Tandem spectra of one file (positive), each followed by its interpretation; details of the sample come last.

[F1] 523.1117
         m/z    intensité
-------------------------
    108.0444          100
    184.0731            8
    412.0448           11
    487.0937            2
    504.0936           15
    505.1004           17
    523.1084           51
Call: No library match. Tentative formulas, best first: C29H19N2O8+ (100% of fragment height). Precursor loses H2O to 505.1004. By mass alone: 108.0444 C6H6NO+. Retention 49 s.

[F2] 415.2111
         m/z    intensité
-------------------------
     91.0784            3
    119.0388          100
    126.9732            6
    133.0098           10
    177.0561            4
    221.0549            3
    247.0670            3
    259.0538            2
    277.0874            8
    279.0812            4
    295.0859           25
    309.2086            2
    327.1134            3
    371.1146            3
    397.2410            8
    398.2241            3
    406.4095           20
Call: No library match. Tentative formulas, best first: C20H32N4NaO2S+ (43% of fragment height). If right, neutral C20H32N4O2S, [M+Na]+. Retention 263 s.

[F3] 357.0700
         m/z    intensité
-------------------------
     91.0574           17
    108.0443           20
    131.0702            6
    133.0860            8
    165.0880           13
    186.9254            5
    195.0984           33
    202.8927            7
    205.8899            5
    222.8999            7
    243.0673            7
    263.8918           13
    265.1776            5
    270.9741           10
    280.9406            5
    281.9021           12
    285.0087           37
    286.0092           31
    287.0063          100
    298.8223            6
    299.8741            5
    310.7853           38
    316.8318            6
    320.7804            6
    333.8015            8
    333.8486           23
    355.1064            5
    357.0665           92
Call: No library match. No formula scored well. By mass alone: 133.0860 C6H13O3+, 131.0702 C6H11O3+, 108.0443 C6H6NO+. Retention 309 s.

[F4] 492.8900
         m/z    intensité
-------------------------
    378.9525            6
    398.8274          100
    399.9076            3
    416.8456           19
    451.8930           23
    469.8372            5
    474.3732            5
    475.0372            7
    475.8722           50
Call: Reads as inorganic or metal-containing ion. Retention 314 s.

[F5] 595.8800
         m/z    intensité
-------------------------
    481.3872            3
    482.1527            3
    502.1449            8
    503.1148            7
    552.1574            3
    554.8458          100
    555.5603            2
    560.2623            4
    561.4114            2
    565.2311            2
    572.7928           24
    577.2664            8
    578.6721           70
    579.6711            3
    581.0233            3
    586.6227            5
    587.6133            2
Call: Reads as inorganic or metal-containing ion. This scan alone may not settle the call. Retention 361 s.

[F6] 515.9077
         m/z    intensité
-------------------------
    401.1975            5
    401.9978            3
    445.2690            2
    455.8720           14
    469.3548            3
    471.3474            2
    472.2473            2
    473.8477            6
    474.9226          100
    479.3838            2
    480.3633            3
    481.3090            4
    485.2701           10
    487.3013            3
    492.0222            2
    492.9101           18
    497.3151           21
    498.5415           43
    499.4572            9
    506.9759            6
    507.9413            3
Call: Reads as inorganic or metal-containing ion. This scan alone may not settle the call. Retention 411 s.

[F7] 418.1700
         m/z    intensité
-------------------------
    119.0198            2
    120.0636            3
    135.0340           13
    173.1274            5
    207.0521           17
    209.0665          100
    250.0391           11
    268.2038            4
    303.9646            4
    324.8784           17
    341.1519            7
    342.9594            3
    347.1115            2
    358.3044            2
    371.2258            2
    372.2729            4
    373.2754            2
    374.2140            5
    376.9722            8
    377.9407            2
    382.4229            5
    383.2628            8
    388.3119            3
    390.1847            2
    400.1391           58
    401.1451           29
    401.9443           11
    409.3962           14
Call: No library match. No formula scored well. Precursor loses NH3 to 401.1451. Retention 443 s.

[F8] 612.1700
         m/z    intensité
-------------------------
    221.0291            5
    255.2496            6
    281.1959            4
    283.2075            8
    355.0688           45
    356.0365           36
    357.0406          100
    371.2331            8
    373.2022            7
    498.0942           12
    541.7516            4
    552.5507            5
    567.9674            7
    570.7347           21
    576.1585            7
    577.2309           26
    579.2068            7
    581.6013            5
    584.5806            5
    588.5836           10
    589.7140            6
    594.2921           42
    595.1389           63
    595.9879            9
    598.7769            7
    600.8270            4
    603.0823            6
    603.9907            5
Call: Tentative composition C30H30NO13+. Retention 475 s.

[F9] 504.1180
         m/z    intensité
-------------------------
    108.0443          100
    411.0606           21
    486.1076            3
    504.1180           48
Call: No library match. Tentative formulas, best first: C16H26NO17+ (95% of fragment height); C29H18N3O6+ (95% of fragment height). Assuming C16H26NO17+: fragment formulas: 411.0606 C10H19O17+, 108.0443 C6H6NO+. Retention 515 s.

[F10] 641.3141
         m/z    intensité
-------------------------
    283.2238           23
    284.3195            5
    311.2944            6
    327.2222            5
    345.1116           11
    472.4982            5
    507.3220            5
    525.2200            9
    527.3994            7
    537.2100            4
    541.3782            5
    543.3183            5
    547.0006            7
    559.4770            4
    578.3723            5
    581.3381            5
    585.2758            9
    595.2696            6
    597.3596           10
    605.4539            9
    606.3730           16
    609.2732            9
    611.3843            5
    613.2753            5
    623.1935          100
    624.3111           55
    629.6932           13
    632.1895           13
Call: Tentative composition C30H50NaO13+. Another ion of the same compound would help confirm this. Retention 525 s.

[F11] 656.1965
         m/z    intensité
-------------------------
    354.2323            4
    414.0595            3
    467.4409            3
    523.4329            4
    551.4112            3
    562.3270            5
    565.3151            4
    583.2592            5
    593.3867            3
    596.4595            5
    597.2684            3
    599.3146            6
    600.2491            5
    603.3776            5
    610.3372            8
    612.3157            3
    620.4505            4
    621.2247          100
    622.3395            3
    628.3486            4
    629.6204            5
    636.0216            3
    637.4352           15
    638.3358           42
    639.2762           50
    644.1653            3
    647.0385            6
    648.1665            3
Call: Tentative composition C32H34NO14+. This scan alone may not settle the call. Much of the strong signal is not assigned to this ion. Retention 541 s.

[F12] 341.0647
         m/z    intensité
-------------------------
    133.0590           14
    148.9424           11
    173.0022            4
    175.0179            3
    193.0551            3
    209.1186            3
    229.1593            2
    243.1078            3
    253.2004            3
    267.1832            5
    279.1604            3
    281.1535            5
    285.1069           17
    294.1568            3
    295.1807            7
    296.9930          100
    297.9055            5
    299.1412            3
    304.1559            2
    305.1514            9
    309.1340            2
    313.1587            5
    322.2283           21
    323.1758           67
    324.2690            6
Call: Composition C18H13O7+; not identified further. This scan alone may not settle the call. Much of the strong signal is not assigned to this ion. Retention 728 s.

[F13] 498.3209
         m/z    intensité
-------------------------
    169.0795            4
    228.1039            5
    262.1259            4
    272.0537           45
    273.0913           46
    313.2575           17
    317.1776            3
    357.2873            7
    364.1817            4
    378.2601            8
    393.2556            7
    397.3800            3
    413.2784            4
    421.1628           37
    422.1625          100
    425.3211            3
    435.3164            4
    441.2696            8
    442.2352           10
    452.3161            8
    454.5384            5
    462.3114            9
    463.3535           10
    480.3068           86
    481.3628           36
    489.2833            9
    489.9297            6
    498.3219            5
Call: Tentative composition C30H44NO5+. Much of the strong signal is not assigned to this ion. Retention 762 s.

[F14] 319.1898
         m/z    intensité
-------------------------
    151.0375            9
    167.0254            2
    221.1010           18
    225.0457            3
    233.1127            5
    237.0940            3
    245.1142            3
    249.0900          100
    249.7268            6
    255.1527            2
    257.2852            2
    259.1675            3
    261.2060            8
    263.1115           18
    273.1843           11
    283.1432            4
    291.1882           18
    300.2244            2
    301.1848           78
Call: Tentative composition C19H27O4+. Much of the strong signal is not assigned to this ion. Retention 804 s.

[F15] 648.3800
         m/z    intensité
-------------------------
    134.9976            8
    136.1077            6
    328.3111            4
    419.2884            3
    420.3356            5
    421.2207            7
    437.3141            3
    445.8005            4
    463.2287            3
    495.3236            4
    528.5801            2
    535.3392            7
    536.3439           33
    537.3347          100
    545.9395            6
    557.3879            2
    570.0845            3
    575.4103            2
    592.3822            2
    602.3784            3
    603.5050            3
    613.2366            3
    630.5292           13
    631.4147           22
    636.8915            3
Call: Tentative composition C39H52NO7+. The selected precursor is its M+2 isotope peak. Retention 852 s.

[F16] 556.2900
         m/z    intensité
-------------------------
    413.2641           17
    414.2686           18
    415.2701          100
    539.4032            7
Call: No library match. Tentative formulas, best first: C26H47NNaO8S+ (83% of fragment height). Precursor loses C2H8NO4P to 415.2701. Retention 947 s.

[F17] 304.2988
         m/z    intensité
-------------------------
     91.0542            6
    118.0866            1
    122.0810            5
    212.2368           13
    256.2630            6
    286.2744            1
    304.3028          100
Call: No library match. No formula scored well. By mass alone: 91.0542 C7H7+. Often a marker: 91.0542 (benzyl or tropylium); isomers are possible. Retention 1018 s.

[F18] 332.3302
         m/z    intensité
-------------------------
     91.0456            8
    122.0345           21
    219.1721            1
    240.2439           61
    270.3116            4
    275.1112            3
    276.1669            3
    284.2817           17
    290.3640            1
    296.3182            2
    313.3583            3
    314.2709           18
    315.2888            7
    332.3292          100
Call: Composition C23H42N+; not identified further. This scan alone may not settle the call. Much of the strong signal is not assigned to this ion. Retention 1292 s.

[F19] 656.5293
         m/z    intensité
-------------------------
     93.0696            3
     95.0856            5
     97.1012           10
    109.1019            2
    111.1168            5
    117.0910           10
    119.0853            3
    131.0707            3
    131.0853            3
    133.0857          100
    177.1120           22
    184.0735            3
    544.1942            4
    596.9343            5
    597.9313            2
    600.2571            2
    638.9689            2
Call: Tentatively CCCCCCCCCCCCCCCCOCCOCCOCCOCCOCCOCCOCCOCCOCCO or a related isomer (C34H70O10, [M+NH4]+). Class: Organooxygen compounds. Retention 1401 s.
Ranked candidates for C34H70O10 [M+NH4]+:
- CCCCCCCCCCCCCCCCOCCOCCOCCOCCOCCOCCOCCOCCOCCO (0.60)
- none of these (0.40)
Peaks:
- 95.0856 C7H11+
- 97.1012 C7H13+
- 111.1168 C8H15+
- 117.0910 C6H13O2+

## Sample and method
Organism or sample type: Homo sapiens
Instrument: LTQ Orbitrap Velos
Preparation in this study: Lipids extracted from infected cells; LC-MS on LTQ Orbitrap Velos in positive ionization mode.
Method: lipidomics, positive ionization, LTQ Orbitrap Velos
Dose: MOI 5
Material: cells
Strain: 2B4
Treatment: icSARS-CoV infection
Time: 72 h post-infection
Title: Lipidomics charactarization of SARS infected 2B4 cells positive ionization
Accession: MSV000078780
